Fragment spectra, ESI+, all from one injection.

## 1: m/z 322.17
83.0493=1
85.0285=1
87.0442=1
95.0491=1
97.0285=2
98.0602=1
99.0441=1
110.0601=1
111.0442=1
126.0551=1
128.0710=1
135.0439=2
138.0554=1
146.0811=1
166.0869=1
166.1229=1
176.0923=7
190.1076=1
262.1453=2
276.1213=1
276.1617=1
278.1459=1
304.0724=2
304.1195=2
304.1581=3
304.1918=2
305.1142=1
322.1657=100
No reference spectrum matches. No formula scored well. Low-mass fragments fit 166.1229 C10H16NO+, 146.0811 C6H12NO3+, 98.0602 C5H8NO+, 97.0285 C5H5O2+, 95.0491 C6H7O+, 87.0442 C4H7O2+, 85.0285 C4H5O2+, 83.0493 C5H7O+. It comes off at 0.7 min.

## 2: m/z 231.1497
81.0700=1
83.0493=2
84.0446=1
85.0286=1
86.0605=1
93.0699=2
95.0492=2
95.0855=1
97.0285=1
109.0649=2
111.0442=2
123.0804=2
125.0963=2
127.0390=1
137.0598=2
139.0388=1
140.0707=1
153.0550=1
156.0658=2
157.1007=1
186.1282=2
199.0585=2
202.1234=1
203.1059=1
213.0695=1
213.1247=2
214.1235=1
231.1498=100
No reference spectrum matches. No formula scored well. Low-mass fragments fit 125.0963 C8H13O+, 123.0804 C8H11O+, 109.0649 C7H9O+, 95.0855 C7H11+, 95.0492 C6H7O+, 93.0699 C7H9+, 84.0446 C4H6NO+, 83.0493 C5H7O+. Commonly read as 84.0446 (glutamate or glutamine fragment), though other structures fit. It comes off at 0.7 min.

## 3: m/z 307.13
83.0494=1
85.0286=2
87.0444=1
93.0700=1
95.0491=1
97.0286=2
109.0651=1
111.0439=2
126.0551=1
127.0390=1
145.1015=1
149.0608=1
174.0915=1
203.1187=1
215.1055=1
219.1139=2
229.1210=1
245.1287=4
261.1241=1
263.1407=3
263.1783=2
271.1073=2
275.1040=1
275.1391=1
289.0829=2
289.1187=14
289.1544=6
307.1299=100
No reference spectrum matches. No formula scored well. Low-mass fragments fit 145.1015 C11H13+, 127.0390 C6H7O3+, 126.0551 C6H8NO2+, 111.0439 C6H7O2+, 109.0651 C7H9O+, 97.0286 C5H5O2+, 87.0444 C4H7O2+, 85.0286 C4H5O2+. It comes off at 0.7 min.

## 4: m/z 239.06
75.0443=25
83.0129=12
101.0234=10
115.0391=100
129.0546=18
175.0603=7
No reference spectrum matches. No formula scored well. Low-mass fragments fit 129.0546 C6H9O3+, 115.0391 C5H7O3+, 101.0234 C4H5O3+, 83.0129 C4H3O2+, 75.0443 C3H7O2+. It comes off at 1.5 min.

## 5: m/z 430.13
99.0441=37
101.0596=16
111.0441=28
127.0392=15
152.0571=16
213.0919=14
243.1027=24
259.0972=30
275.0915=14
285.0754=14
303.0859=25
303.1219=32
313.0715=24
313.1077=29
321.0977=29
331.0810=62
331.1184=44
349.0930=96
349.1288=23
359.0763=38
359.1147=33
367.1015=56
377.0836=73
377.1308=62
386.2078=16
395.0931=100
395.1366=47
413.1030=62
Reads as metal adduct ion. Confidence 0.70. It comes off at 2.1 min.

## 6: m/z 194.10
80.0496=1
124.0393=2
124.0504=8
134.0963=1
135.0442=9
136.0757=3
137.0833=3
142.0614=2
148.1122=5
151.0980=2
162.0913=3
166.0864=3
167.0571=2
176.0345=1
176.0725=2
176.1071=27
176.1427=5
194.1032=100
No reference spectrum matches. No formula scored well. Low-mass fragments fit 148.1122 C10H14N+. It comes off at 2.4 min.

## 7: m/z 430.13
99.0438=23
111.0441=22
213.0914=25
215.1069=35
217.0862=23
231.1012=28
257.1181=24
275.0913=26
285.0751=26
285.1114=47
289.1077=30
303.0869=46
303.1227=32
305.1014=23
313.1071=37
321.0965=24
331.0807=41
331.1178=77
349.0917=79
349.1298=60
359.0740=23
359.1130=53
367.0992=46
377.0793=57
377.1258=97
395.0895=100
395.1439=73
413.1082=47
Reads as metal adduct ion. Confidence 0.70. It comes off at 2.7 min.

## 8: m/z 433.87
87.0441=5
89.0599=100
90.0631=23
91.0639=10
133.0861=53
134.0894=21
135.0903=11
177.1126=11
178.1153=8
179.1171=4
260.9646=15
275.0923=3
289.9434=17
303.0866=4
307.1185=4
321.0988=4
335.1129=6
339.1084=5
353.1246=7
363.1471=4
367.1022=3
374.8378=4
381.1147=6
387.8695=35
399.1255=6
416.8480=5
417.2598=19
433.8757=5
Reads as inorganic or metal-containing ion. This scan alone may not settle the call. Confidence 0.78. It comes off at 3.8 min.

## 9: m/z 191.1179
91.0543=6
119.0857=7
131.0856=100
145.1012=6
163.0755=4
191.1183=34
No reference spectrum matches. No formula scored well. Low-mass fragments fit 145.1012 C11H13+, 131.0856 C10H11+, 119.0857 C9H11+, 91.0543 C7H7+. It comes off at 3.9 min.

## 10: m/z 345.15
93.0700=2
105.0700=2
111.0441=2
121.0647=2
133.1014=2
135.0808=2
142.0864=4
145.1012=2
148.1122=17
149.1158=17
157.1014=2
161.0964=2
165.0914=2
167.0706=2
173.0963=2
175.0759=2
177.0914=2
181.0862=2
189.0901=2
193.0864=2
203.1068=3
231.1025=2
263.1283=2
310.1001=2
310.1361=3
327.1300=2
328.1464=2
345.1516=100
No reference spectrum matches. No formula scored well. Low-mass fragments fit 167.0706 C9H11O3+, 157.1014 C12H13+, 148.1122 C10H14N+, 142.0864 C7H12NO2+, 133.1014 C10H13+, 111.0441 C6H7O2+, 105.0700 C8H9+, 93.0700 C7H9+. It comes off at 4.2 min.

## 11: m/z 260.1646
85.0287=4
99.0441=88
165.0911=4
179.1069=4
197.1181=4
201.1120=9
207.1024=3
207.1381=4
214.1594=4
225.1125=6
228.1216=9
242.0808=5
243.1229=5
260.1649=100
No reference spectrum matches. No formula scored well. Low-mass fragments fit 99.0441 C5H7O2+. It comes off at 4.4 min.

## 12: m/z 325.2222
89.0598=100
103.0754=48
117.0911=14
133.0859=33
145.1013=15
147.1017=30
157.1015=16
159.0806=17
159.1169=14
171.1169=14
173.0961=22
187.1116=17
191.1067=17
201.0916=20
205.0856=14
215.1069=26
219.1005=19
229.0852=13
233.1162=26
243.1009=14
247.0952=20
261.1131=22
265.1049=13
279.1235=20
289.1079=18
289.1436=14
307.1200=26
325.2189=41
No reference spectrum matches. No formula scored well. Low-mass fragments fit 147.1017 C7H15O3+, 133.0859 C6H13O3+, 117.0911 C6H13O2+, 103.0754 C5H11O2+, 89.0598 C4H9O2+. Commonly read as 133.0859 (polyethylene glycol unit), 89.0598 (polyethylene glycol unit), though other structures fit. It comes off at 4.5 min.

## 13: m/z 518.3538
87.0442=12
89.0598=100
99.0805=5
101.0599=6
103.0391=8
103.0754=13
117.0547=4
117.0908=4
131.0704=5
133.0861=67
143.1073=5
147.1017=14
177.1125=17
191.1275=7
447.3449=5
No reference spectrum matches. No formula scored well. Low-mass fragments fit 147.1017 C7H15O3+, 133.0861 C6H13O3+, 103.0754 C5H11O2+, 103.0391 C4H7O3+, 101.0599 C5H9O2+, 99.0805 C6H11O+, 89.0598 C4H9O2+, 87.0442 C4H7O2+. Commonly read as 133.0861 (polyethylene glycol unit), 89.0598 (polyethylene glycol unit), though other structures fit. It comes off at 5.2 min.

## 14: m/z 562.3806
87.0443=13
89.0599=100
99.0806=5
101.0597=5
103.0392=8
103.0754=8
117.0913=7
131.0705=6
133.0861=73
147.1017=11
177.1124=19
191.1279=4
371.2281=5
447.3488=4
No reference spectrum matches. No formula scored well. Low-mass fragments fit 147.1017 C7H15O3+, 133.0861 C6H13O3+, 131.0705 C6H11O3+, 117.0913 C6H13O2+, 103.0754 C5H11O2+, 103.0392 C4H7O3+, 89.0599 C4H9O2+, 87.0443 C4H7O2+. Commonly read as 133.0861 (polyethylene glycol unit), 89.0599 (polyethylene glycol unit), though other structures fit. It comes off at 5.4 min.

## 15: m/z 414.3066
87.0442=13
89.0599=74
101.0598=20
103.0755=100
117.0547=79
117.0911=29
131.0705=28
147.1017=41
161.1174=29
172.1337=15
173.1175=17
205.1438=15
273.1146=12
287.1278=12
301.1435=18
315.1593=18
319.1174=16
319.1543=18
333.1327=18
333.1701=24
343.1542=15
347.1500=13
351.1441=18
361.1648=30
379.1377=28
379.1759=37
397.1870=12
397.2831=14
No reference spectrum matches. No formula scored well. Low-mass fragments fit 161.1174 C8H17O3+, 147.1017 C7H15O3+, 131.0705 C6H11O3+, 117.0911 C6H13O2+, 117.0547 C5H9O3+, 103.0755 C5H11O2+, 101.0598 C5H9O2+, 89.0599 C4H9O2+. Commonly read as 89.0599 (polyethylene glycol unit), though other structures fit. It comes off at 5.8 min.

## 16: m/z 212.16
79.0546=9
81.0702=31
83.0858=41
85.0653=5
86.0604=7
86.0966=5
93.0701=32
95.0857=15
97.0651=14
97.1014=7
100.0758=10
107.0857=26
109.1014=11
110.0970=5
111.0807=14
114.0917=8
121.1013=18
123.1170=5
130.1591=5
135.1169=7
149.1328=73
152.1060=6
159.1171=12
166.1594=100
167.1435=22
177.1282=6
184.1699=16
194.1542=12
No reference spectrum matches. No formula scored well. It comes off at 6.6 min.

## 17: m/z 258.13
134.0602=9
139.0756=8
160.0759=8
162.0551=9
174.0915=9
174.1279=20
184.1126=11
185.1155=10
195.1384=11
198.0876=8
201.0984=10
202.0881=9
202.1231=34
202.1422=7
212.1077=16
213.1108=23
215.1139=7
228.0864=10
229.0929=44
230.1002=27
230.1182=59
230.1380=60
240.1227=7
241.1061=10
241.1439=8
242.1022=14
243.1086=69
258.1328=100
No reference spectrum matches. No formula scored well. Low-mass fragments fit 174.1279 C12H16N+. It comes off at 7.3 min.

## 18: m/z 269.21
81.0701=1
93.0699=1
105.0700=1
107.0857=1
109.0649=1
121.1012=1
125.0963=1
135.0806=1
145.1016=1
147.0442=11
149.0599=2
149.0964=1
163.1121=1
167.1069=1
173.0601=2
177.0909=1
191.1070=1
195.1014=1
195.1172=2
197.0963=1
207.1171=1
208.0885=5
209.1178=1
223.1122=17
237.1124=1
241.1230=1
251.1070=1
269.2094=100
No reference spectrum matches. No formula scored well. Low-mass fragments fit 167.1069 C10H15O2+, 125.0963 C8H13O+, 121.1012 C9H13+, 109.0649 C7H9O+, 107.0857 C8H11+. It comes off at 7.6 min.

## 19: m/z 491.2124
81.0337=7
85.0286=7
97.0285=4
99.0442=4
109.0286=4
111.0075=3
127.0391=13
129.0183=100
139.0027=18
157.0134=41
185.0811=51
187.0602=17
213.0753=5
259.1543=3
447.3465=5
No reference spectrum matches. No formula scored well. Low-mass fragments fit 157.0134 C6H5O5+, 129.0183 C5H5O4+, 127.0391 C6H7O3+, 85.0286 C4H5O2+, 81.0337 C5H5O+. It comes off at 7.9 min.

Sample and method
Source given for the study: environmental samples
Acquired on: Q Exactive
Sample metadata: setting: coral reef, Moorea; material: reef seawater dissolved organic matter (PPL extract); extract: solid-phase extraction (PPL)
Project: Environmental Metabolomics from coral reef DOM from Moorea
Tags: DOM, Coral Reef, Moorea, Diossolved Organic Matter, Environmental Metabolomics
